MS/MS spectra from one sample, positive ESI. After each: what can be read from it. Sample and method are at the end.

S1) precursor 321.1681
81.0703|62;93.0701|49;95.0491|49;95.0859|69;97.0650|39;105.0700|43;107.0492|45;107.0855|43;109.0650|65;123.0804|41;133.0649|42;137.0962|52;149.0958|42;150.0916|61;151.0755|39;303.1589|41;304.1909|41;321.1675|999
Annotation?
Ion formula probably C16H26NaO5+. This ion alone may not settle the call. Estimated probability 0.72. RT = 235 s.
Peak assignments: 81.0703 C6H9+; 93.0701 C7H9+; 95.0491 C6H7O+; 95.0859 C7H11+; 97.0650 C6H9O+; 105.0700 C8H9+; 107.0492 C7H7O+; 107.0855 C8H11+; 109.0650 C7H9O+; 123.0804 C8H11O+; 133.0649 C9H9O+; 137.0962 C9H13O+; 149.0958 C10H13O+; 151.0755 C9H11O2+; 321.1675 precursor

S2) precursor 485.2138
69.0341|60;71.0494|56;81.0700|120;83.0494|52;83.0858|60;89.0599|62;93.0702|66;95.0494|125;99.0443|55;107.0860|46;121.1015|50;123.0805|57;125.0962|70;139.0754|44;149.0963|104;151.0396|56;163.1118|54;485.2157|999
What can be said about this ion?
Low-mass fragments fit 163.1118 C11H15O+, 149.0963 C10H13O+, 123.0805 C8H11O+, 107.0860 C8H11+, 99.0443 C5H7O2+, 95.0494 C6H7O+, 93.0702 C7H9+, 89.0599 C4H9O2+, 83.0858 C6H11+, 83.0494 C5H7O+, 81.0700 C6H9+, 71.0494 C4H7O+, 69.0341 C4H5O+. Formula candidates: C22H33N2O10+ 0.24. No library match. RT = 235 s

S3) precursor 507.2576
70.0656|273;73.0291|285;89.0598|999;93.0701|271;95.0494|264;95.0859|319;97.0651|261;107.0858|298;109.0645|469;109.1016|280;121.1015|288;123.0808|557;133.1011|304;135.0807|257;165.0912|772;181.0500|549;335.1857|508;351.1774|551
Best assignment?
Low-mass fragments fit 135.0807 C9H11O+, 123.0808 C8H11O+, 109.1016 C8H13+, 107.0858 C8H11+, 97.0651 C6H9O+, 95.0859 C7H11+, 95.0494 C6H7O+, 93.0701 C7H9+, 89.0598 C4H9O2+, 73.0291 C3H5O2+, 70.0656 C4H8N+. No confident formula. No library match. RT = 236 s

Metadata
Species: Homo sapiens
Mass spectrometer: Q Exactive
Preparation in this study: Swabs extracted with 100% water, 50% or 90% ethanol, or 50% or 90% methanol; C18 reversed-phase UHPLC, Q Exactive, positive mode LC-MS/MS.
Material: feces
Method: C18 RP-UHPLC Q Exactive positive
Extract: 90% methanol
Swab type: S3
Dataset: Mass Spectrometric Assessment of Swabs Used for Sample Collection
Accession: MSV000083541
